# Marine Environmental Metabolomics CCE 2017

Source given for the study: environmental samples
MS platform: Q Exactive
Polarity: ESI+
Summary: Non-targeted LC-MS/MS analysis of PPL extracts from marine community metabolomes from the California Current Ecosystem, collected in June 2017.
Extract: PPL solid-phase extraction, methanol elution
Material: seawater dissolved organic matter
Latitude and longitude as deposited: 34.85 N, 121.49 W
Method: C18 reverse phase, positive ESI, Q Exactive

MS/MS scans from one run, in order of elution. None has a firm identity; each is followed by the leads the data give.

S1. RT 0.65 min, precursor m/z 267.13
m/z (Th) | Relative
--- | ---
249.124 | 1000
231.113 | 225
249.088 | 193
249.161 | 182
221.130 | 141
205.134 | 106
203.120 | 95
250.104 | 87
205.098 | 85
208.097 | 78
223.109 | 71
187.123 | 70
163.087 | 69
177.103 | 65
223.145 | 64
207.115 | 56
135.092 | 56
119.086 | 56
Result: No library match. Formula: undetermined.

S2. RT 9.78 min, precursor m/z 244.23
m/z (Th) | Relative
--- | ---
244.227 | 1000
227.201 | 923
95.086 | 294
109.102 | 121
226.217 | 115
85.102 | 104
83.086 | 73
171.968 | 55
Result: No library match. Formula: undetermined.

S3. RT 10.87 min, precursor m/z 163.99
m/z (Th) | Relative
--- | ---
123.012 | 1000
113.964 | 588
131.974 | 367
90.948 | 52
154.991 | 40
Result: Probably not a sample metabolite as such: iron adduct ion, FeC5H6N3+.

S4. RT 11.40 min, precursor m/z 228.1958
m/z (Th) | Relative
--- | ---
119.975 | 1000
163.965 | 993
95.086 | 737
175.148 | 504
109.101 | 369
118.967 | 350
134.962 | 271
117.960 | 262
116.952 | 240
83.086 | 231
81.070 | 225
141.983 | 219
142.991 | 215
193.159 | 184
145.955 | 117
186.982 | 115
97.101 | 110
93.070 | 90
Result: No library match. Formula: undetermined. Low-mass fragments fit 109.101 C8H13+, 97.101 C7H13+, 95.086 C7H11+, 83.086 C6H11+, 81.070 C6H9+.
